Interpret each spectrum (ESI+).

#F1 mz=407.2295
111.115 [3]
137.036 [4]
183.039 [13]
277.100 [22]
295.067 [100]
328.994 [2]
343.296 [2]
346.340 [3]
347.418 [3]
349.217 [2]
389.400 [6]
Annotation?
Ion formula C20H39O4S2+; adduct and structure open. This scan alone may not settle the call. Some main peaks are unassigned, so the spectrum may be mixed. It comes off at 1657 s.

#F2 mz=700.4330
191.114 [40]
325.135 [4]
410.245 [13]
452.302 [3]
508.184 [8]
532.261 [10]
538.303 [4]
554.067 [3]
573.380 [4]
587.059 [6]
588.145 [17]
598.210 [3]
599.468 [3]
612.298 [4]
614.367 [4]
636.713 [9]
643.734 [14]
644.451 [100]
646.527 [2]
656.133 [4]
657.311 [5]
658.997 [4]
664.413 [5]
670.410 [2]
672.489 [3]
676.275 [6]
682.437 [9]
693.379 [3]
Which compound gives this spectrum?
Tentative composition C42H58N3O6+. Another ion of the same compound would help confirm this. It comes off at 1654 s.

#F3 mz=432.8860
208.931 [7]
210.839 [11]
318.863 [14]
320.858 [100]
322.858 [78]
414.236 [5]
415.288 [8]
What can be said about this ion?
Likely inorganic or metal-containing ion. It comes off at 1624 s.

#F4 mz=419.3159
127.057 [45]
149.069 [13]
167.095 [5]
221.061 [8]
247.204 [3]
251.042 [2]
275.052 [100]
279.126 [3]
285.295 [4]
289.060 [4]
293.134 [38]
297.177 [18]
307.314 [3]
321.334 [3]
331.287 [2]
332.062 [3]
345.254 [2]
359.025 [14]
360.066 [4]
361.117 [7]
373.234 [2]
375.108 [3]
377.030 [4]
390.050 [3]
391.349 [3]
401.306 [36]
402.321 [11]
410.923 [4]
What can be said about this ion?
Tentative composition C26H43O4+. Some main peaks are unassigned, so the spectrum may be mixed. It comes off at 1632 s.

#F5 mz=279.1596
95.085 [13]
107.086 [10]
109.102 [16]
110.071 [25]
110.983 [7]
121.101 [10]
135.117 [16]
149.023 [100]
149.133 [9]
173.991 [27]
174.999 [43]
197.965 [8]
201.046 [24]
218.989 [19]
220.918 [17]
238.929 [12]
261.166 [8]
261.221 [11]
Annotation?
Tentative composition C16H23O4+. It comes off at 1632 s.

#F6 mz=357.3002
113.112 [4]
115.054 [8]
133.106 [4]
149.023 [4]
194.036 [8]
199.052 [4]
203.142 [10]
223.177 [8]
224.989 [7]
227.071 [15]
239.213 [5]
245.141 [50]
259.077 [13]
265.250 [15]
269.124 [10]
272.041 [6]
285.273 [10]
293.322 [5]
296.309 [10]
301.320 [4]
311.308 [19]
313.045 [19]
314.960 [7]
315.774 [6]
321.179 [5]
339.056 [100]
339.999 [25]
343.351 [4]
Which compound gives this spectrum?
Tentative composition C21H41O4+. This scan alone may not settle the call. Some main peaks are unassigned, so the spectrum may be mixed. It comes off at 1667 s.

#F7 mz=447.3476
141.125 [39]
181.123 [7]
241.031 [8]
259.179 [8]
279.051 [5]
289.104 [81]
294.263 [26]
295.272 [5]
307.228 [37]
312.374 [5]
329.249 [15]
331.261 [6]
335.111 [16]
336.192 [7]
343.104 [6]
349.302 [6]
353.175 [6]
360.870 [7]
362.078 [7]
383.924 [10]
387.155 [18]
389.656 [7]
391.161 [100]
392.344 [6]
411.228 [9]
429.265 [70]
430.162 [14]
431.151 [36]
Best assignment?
Tentative composition C28H47O4+. Some main peaks are unassigned, so the spectrum may be mixed. It comes off at 1622 s.

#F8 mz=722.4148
184.073 [3] (C10H11NNaO+)
191.143 [2] (C13H19O+)
213.125 [20] (C13H18NaO+)
532.278 [50] (C29H39N3NaO5+)
722.413 [100] (C42H57N3NaO6+ (precursor))
What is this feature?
Tentatively Antioxidant TH-1790, Cc1cc(C(C)(C)C)c(O)c(C)c1Cn1c(=O)n(Cc2c(C)cc(C(C)(C)C)c(O)c2C)c(=O)n(Cc2c(C)cc(C(C)(C)C)c(O)c2C)c1=O (C42H57N3O6, [M+Na]+). Likely class: Benzene and substituted derivatives. It comes off at 1650 s.
Structure candidates for C42H57N3O6 [M+Na]+, most likely first: 0.57 Antioxidant TH-1790, Cc1cc(C(C)(C)C)c(O)c(C)c1Cn1c(=O)n(Cc2c(C)cc(C(C)(C)C)c(O)c2C)c(=O)n(Cc2c(C)cc(C(C)(C)C)c(O)c2C)c1=O; 0.04 CCc1cc(Cn2c(=O)n(Cc3cc(CC)c(O)c(C(C)(C)C)c3)c(=O)n(Cc3cc(CC)c(O)c(C(C)(C)C)c3)c2=O)cc(C(C)(C)C)c1O; 0.04 CC(C)c1cc(Cn2c(=O)n(Cc3cc(C(C)C)c(O)c(C(C)C)c3)c(=O)n(Cc3cc(C(C)C)c(O)c(C(C)C)c3)c2=O)cc(C(C)C)c1O; 0.35 none of these

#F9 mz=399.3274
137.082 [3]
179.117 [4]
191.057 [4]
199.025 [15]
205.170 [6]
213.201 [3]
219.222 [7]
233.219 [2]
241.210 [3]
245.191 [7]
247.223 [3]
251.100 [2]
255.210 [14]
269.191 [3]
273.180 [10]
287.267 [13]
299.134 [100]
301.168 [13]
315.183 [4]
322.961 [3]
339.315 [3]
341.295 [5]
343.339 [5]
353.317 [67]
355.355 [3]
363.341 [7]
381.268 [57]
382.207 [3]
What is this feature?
Tentative composition C27H43O2+. This scan alone may not settle the call. Some main peaks are unassigned, so the spectrum may be mixed. It comes off at 1648 s.

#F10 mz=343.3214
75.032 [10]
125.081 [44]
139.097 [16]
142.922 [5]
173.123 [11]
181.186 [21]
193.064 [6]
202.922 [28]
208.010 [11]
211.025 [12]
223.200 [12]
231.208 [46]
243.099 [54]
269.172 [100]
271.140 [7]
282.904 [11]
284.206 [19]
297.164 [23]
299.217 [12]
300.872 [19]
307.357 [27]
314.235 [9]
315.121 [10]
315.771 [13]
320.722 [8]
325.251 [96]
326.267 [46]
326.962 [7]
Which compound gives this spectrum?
Tentative composition C21H43O3+. Some main peaks are unassigned, so the spectrum may be mixed. It comes off at 1637 s.

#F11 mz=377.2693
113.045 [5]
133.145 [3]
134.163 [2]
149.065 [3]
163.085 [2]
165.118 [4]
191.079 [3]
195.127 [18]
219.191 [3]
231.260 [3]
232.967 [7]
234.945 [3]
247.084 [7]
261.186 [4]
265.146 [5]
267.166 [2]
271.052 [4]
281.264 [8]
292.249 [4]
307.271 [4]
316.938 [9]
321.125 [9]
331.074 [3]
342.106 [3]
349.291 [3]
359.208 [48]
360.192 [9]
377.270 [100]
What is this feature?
Tentative composition C23H37O4+. This scan alone may not settle the call. It comes off at 1615 s.

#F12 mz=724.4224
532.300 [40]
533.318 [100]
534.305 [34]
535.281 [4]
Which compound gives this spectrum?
Tentative composition C42H57N3NaO6+. The selected precursor is its M+2 isotope peak. It comes off at 1660 s.

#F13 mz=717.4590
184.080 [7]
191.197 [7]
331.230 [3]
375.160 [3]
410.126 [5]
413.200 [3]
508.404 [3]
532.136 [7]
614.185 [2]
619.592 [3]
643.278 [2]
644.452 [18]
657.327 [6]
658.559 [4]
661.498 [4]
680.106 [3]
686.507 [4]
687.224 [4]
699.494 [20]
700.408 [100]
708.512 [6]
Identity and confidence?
Tentative composition C42H61N4O6+. This scan alone may not settle the call. Some main peaks are unassigned, so the spectrum may be mixed. It comes off at 1644 s.

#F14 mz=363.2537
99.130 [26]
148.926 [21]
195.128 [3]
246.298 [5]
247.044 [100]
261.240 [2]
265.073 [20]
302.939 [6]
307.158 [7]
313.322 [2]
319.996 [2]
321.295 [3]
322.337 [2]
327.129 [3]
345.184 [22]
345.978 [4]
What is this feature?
Ion formula C22H35O4+; adduct and structure open. This scan alone may not settle the call. Some main peaks are unassigned, so the spectrum may be mixed. It comes off at 1623 s.

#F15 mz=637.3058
147.117 [13] (C11H15+)
184.073 [4]
189.164 [2]
239.047 [8] (C11H12O4P+)
295.109 [4]
337.023 [63] (C11H15O8P2+)
353.187 [2]
393.086 [66] (C15H23O8P2+)
413.057 [2]
449.149 [2]
469.117 [22] (C21H27O8P2+)
525.180 [85] (C25H35O8P2+)
581.242 [100] (C29H43O8P2+ loss of C4H8)
637.303 [8] (C33H51O8P2+ (precursor))
What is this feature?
Tentative composition C33H51O8P2+. It comes off at 1645 s.
Structure candidates for C33H50O8P2 [M+H]+, most likely first: 0.28 CC(C)(C)c1ccc(OP2(=O)OCC3(CO2)COP(=O)(Oc2ccc(C(C)(C)C)cc2C(C)(C)C)OC3)c(C(C)(C)C)c1; 0.72 none of these

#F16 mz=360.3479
91.054 [46] (C7H7+)
98.031 [7]
119.085 [100] (C9H11+)
150.846 [8]
168.810 [8]
192.100 [9]
199.890 [7]
235.189 [6]
240.269 [17] (C16H34N+)
268.300 [81] (C18H38N+ loss of C3H8O3)
287.330 [8]
305.096 [14]
309.206 [7]
319.841 [10]
320.856 [9]
What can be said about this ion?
Tentative composition C21H46NO3+. This scan alone may not settle the call. It comes off at 1640 s.
Structure candidates for C21H42O3 [M+NH4]+, most likely first: 0.14 Propylene glycol monostearate, CCCCCCCCCCCCCCCCCC(=O)OCC(C)O; 0.86 none of these

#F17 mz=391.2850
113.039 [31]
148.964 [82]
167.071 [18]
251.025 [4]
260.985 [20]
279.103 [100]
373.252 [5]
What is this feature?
Tentative composition C24H39O4+. This scan alone may not settle the call. Some main peaks are unassigned, so the spectrum may be mixed. It comes off at 1618 s.

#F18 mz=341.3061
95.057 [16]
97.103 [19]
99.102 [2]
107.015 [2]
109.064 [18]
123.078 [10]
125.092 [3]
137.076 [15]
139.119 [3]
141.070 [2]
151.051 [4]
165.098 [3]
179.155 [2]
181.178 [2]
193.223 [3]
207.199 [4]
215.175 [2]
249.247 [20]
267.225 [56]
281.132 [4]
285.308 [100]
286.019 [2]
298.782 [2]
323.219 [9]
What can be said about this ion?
Tentative composition C21H41O3+. This scan alone may not settle the call. It comes off at 1658 s.

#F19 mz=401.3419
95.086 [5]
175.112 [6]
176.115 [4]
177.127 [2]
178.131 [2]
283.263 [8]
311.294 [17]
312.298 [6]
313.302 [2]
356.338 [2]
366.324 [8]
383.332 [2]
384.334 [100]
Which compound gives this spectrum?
Ion formula C27H45O2+; adduct and structure open. Some main peaks are unassigned, so the spectrum may be mixed. It comes off at 1628 s.

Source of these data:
Source: Homo sapiens
MS platform: LTQ Orbitrap Velos
Material: cultured lung cells, lipid extract
Method: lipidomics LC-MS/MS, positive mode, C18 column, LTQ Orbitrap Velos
Strain: Calu-3
Treatment: mock infection
Time: 36 h
Extract: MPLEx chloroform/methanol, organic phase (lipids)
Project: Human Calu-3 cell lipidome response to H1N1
Keywords: omics, lipidomics, H7N9
